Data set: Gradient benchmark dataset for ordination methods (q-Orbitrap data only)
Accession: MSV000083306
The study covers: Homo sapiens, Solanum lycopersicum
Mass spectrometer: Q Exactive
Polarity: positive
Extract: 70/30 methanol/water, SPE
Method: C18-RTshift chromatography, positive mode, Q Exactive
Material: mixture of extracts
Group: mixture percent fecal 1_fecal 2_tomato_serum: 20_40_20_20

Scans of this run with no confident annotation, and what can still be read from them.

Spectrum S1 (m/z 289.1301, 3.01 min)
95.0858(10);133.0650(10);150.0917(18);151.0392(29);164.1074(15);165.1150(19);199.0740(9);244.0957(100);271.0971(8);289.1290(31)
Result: Formula candidates: C14H17N4O3+ 0.79. The first would be C14H16N4O3 as [M+H]+. Assuming C14H17N4O3+: fragment formulas: 164.1074 C10H14NO+, 151.0392 C8H7O3+, 150.0917 C9H12NO+, 133.0650 C9H9O+, 95.0858 C7H11+.

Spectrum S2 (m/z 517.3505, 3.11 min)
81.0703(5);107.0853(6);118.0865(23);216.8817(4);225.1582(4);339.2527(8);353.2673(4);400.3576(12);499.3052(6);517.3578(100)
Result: Fragments with one fitting formula: 118.0865 C5H12NO2+, 107.0853 C8H11+, 81.0703 C6H9+.

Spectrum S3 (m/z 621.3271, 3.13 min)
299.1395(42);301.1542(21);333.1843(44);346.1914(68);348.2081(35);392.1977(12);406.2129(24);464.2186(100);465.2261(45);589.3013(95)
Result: Likely formula C34H44N4O7 ([M+H]+, ion C34H45N4O7+).
Annotated peaks: m/z 299.1395 C17H19N2O3+; m/z 301.1542 C17H21N2O3+; m/z 346.1914 C22H24N3O+; m/z 348.2081 C22H26N3O+; m/z 392.1977 C23H26N3O3+; m/z 406.2129 C24H28N3O3+; m/z 464.2186 C26H30N3O5+; m/z 589.3013 C33H41N4O6+
